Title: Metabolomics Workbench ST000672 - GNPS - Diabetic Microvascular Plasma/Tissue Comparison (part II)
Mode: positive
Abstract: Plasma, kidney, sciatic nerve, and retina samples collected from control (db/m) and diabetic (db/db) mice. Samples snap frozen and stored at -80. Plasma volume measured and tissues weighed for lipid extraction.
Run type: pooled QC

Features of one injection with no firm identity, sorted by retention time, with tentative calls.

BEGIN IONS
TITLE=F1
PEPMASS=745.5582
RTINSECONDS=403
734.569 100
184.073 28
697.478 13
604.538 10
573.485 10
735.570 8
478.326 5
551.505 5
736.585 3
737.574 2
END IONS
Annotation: Tentative composition C43H78NaO8+. This ion alone may not settle the call.

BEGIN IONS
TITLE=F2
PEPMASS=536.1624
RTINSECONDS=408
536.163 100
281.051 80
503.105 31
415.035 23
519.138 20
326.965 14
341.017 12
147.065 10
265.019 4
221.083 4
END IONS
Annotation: Reads as siloxane background ion. (p = 0.95)

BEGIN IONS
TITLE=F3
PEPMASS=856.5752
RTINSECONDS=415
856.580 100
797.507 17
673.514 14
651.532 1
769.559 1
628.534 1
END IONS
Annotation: Ion C48H84NNaO8P+, likely [M+Na]+ of C48H84NO8P; structure open. Likely class: Glycerophospholipids. (p = 0.88)

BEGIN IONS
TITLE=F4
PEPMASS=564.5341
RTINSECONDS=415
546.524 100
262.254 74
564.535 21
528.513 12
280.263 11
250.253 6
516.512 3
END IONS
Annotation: Assigned ions: 546.524 C36H68NO2+, 528.513 C36H66NO+, 262.254 C18H32N+. A weak lead: Cer 36:2;O2, C36H69NO3, [M+H]+. (p = 0.58)

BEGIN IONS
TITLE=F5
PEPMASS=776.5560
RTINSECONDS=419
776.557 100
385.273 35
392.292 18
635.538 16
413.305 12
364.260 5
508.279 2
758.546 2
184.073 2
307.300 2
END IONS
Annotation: Fragment formulas: 508.279 C27H43NO6P+, 392.292 C20H43NO4P+, 364.260 C18H39NO4P+. A weak lead: PE O-40:7, C45H78NO7P, [M+H]+. (p = 0.51)

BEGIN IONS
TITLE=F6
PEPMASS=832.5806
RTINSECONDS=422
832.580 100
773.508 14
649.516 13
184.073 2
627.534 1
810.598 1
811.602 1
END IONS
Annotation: Ion C46H84NNaO8P+, likely [M+Na]+ of C46H84NO8P; structure open. Likely class: Glycerophospholipids. (p = 0.80)

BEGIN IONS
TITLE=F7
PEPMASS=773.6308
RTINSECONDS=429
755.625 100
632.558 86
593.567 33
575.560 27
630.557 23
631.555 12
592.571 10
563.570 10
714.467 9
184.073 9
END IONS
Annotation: Tentative composition C44H86NO9+. The selected precursor is its M+1 isotope peak. (p = 0.52)

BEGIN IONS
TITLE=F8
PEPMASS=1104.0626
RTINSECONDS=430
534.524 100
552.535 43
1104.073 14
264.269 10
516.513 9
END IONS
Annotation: Fragments: 516.513 C35H66NO+, 264.269 C18H34N+. Tentative composition C70H139N2O6+. Much of the strong signal is not assigned to this ion.

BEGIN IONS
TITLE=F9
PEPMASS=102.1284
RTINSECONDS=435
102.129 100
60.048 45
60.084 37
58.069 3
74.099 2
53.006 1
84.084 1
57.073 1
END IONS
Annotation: Tentative composition C6H16N+.

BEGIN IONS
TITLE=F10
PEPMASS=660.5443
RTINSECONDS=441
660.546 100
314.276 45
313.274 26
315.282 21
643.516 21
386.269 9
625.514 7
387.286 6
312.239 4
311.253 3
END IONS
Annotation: Tentative composition C41H72NO5+. The selected precursor is its M+2 isotope peak.

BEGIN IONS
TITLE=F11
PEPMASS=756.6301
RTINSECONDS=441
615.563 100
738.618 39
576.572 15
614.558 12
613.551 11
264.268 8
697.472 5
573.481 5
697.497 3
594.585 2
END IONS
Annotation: The ion is C44H86NO8+. This scan alone may not settle the call.

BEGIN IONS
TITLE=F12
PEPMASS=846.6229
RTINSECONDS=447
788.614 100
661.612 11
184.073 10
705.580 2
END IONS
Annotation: Main product ions: 788.614 C44H87NO8P+, 661.612 C43H81O4+. Likely the lipid PS 40:1 (C46H88NO10P, [M+H]+). (p = 0.82)

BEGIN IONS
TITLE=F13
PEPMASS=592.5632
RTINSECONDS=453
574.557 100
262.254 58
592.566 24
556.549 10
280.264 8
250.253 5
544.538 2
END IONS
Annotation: Peaks explained: 574.557 C38H72NO2+, 556.549 C38H70NO+, 280.264 C18H34NO+, 262.254 C18H32N+. A weak lead: Cer 38:2;O2, C38H73NO3, [M+H]+. (p = 0.59)

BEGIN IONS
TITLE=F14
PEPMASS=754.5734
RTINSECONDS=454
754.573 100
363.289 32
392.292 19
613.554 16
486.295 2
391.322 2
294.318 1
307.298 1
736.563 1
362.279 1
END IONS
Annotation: Assigned ions: 613.554 C41H73O3+, 486.295 C25H45NO6P+, 363.289 C23H39O3+. A weak lead: PE O-38:4, C43H80NO7P, [M+H]+. (p = 0.60)

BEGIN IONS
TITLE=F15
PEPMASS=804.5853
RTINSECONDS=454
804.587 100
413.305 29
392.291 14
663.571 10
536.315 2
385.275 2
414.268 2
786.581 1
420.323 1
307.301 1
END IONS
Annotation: Main product ions: 786.581 C47H81NO6P+, 536.315 C29H47NO6P+, 392.291 C20H43NO4P+, 385.275 C25H37O3+. A weak lead: PE O-42:7, C47H82NO7P, [M+H]+. (p = 0.63)

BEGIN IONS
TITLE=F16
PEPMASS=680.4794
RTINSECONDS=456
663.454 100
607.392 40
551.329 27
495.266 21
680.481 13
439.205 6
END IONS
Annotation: Peaks explained: 663.454 C42H64O4P+, 607.392 C38H56O4P+. [M+NH4]+ of C42H63O4P; probably Tris(2,4-di-tert-butylphenyl)phosphate, CC(C)(C)c1ccc(OP(=O)(Oc2ccc(C(C)(C)C)cc2C(C)(C)C)Oc2ccc(C(C)(C)C)cc2C(C)(C)C)c(C(C)(C)C)c1 or a near isomer. Likely class: Organic phosphoric acids and derivatives. (p = 0.78).
Possible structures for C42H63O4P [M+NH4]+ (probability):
- Tris(2,4-di-tert-butylphenyl)phosphate, CC(C)(C)c1ccc(OP(=O)(Oc2ccc(C(C)(C)C)cc2C(C)(C)C)Oc2ccc(C(C)(C)C)cc2C(C)(C)C)c(C(C)(C)C)c1, p=0.37
- tris(3,5-ditert-butylphenyl) phosphate, CC(C)(C)c1cc(OP(=O)(Oc2cc(C(C)(C)C)cc(C(C)(C)C)c2)Oc2cc(C(C)(C)C)cc(C(C)(C)C)c2)cc(C(C)(C)C)c1, p=0.04
- something else, p=0.59

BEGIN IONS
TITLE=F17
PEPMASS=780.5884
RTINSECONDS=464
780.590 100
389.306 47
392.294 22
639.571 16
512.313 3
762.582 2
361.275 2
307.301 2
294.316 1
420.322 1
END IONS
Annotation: Fragment formulas: 762.582 C45H81NO6P+, 639.571 C43H75O3+, 512.313 C27H47NO6P+, 389.306 C25H41O3+. A weak lead: PE O-40:5, C45H82NO7P, [M+H]+. (p = 0.52)

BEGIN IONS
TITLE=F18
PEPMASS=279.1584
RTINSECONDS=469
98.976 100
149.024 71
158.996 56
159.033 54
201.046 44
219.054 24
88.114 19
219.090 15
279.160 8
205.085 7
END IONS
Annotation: Probably not a sample metabolite as such: calcium adduct ion, CaC10H27N2O4+. (p = 0.73)

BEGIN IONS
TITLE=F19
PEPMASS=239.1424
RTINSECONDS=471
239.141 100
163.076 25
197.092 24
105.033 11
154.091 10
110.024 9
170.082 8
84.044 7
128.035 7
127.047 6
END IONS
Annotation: Not annotated.

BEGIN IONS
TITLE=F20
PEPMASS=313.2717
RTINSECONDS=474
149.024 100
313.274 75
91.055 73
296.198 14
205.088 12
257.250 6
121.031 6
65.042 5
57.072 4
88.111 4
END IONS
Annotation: The ion is C19H37O3+. This scan alone may not settle the call.

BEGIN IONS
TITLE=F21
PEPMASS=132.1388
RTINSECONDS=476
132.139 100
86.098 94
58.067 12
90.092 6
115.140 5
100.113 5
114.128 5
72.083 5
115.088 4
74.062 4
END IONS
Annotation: The ion is C7H18NO+. This scan alone may not settle the call. Much of the strong signal is not assigned to this ion.

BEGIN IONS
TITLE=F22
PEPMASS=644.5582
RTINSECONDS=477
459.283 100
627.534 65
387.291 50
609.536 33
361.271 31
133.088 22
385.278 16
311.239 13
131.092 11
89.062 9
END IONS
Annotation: Assigned ions: 627.534 C41H71O4+, 387.291 C25H39O3+, 361.271 C23H37O3+, 311.239 C22H31O+. Tentative composition C41H74NO4+. (p = 0.54)

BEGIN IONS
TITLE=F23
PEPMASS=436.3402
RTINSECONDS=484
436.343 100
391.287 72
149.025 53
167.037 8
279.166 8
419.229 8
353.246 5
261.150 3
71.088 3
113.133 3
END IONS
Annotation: The ion is C26H46NO4+. This scan alone may not settle the call.

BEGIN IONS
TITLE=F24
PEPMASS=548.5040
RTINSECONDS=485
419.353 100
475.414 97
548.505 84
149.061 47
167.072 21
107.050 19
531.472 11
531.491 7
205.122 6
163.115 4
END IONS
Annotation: Assigned ions: 475.414 C31H55O3+, 419.353 C27H47O3+, 205.122 C13H17O2+, 149.061 C9H9O2+, 107.050 C7H7O+. [M+NH4]+ of C35H62O3; probably Irganox 1076, CCCCCCCCCCCCCCCCCCOC(=O)CCc1cc(C(C)(C)C)c(O)c(C(C)(C)C)c1 or a near isomer. Likely class: Fatty Acyls. (p = 0.87).
Possible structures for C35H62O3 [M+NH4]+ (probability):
- Irganox 1076, CCCCCCCCCCCCCCCCCCOC(=O)CCc1cc(C(C)(C)C)c(O)c(C(C)(C)C)c1, p=0.39
- octadecyl 3-(2,3-ditert-butyl-4-hydroxyphenyl)propanoate, CCCCCCCCCCCCCCCCCCOC(=O)CCc1ccc(O)c(C(C)(C)C)c1C(C)(C)C, p=0.03
- something else, p=0.58

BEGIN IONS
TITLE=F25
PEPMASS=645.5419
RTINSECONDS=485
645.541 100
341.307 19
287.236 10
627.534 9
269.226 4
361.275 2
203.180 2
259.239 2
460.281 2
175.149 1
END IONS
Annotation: Main product ions: 627.534 C41H71O4+, 341.307 C21H41O3+, 287.236 C20H31O+, 269.226 C20H29+. Tentative composition C41H73O5+.

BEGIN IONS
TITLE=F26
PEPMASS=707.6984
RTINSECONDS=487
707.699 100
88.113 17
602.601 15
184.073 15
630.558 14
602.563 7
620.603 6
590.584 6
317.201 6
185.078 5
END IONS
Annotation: Low-mass fragments fit 88.113 C5H14N+.

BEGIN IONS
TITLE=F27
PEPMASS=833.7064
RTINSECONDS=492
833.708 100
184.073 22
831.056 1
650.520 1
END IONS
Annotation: Likely the lipid PC O-39:1 (C47H94NO7P, [M+NH4]+). (p = 0.78)

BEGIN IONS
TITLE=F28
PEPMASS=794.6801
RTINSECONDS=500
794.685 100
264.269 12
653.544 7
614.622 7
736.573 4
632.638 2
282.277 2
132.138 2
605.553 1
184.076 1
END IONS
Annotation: Peaks explained: 632.638 C42H82NO2+, 614.622 C42H80NO+, 264.269 C18H34N+, 132.138 C7H18NO+. Ion C48H92NO7+, likely [M+H-H2O]+ of C48H93NO8; structure open. (p = 0.82)

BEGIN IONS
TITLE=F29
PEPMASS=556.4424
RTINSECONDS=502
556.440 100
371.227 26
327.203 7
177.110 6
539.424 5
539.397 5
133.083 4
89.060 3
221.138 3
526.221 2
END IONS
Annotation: Tentative composition C28H62NO9+. This spectrum alone may not be enough to confirm it. (p = 0.55).
Possible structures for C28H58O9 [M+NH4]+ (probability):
- Octaethylene glycol monododecyl ether, CCCCCCCCCCCCOCCOCCOCCOCCOCCOCCOCCOCCO, p=0.39
- something else, p=0.61

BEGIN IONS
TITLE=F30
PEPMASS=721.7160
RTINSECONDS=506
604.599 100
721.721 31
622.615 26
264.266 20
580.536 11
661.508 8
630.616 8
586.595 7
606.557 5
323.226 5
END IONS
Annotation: Formula candidates: C46H93N2O3+ 0.18.

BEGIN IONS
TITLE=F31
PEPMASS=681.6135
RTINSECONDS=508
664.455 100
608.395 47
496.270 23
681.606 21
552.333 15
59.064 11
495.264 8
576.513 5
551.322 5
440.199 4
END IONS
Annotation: The ion is C41H81N2O5+. This ion alone may not settle the call. Much of the strong signal is not assigned to this ion.

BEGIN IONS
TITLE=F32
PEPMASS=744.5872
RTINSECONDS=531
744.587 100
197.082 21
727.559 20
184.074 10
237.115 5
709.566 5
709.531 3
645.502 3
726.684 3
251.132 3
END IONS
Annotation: Tentative composition C42H83NO7P+. Likely class: Glycerophospholipids. This scan alone may not settle the call. (p = 0.78)

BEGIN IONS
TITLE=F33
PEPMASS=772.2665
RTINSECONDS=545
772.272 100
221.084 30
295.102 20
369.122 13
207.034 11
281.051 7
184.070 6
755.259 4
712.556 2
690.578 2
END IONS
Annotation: Reads as siloxane background ion. (p = 0.95)

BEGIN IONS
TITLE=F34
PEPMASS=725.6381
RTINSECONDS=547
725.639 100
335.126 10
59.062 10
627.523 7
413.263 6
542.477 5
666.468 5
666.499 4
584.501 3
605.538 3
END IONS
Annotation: The ion is C43H85N2O6+. This ion alone may not settle the call.
